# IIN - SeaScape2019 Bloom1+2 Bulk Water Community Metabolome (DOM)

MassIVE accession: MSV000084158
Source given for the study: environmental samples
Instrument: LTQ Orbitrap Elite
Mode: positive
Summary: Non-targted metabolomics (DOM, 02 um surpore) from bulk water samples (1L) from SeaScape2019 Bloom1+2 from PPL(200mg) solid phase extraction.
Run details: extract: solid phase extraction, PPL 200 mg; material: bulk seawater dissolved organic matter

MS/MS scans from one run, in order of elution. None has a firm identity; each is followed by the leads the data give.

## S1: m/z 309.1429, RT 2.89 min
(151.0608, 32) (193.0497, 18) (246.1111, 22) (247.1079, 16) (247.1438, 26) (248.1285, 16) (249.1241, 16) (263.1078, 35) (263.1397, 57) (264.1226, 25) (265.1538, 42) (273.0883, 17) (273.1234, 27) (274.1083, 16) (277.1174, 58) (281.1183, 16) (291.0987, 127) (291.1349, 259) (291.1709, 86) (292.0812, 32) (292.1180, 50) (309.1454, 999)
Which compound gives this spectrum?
Losses from the precursor: NH3 to 292.1180, CH4O to 277.1174, 2 H2O to 273.1234, CO2 to 265.1538. Small ions: 151.0608 C6H7N4O+. Formula: undetermined. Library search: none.

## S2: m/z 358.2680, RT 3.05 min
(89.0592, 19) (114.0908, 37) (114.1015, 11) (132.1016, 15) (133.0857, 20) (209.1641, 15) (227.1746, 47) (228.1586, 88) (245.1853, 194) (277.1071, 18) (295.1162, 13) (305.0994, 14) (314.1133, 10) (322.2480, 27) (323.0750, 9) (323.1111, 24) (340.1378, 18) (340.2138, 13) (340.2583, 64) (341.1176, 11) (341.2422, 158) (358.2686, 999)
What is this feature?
[M+H]+ of C18H35N3O4; best candidate, uncertain: 6-[6-(6-aminohexanoylamino)hexanoylamino]hexanoic acid, NCCCCCC(=O)NCCCCCC(=O)NCCCCCC(=O)O.
Peak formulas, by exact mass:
m/z 114.0908 C6H12NO+
m/z 114.1015 C5H12N3+
m/z 132.1016 C6H14NO2+
m/z 209.1641 C12H21N2O+
m/z 227.1746 C12H23N2O2+
m/z 228.1586 C12H22NO3+
m/z 245.1853 C12H25N2O3+
m/z 322.2480 C18H32N3O2+
m/z 340.2583 C18H34N3O3+
m/z 341.2422 C18H33N2O4+
m/z 358.2686 precursor
Possible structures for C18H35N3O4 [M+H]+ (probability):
52% 6-[6-(6-aminohexanoylamino)hexanoylamino]hexanoic acid, NCCCCCC(=O)NCCCCCC(=O)NCCCCCC(=O)O
48% something else

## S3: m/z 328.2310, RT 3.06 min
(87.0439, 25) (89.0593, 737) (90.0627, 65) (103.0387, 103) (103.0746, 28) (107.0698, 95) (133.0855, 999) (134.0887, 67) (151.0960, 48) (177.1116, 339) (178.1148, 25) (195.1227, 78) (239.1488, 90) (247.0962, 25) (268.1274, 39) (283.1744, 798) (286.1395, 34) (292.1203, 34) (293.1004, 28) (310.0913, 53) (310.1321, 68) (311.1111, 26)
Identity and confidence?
[M+NH4]+ of C14H30O7; best candidate, uncertain: CCOCCOCCOCCOCCOCCOCCO.
Peak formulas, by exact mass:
m/z 89.0593 C4H9O2+
m/z 103.0387 C4H7O3+
m/z 107.0698 C4H11O3+
m/z 133.0855 C6H13O3+
m/z 151.0960 C6H15O4+
m/z 177.1116 C8H17O4+
m/z 195.1227 C8H19O5+
m/z 239.1488 C10H23O6+
m/z 283.1744 C12H27O7+
Possible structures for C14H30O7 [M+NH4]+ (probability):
60% CCOCCOCCOCCOCCOCCOCCO
40% something else
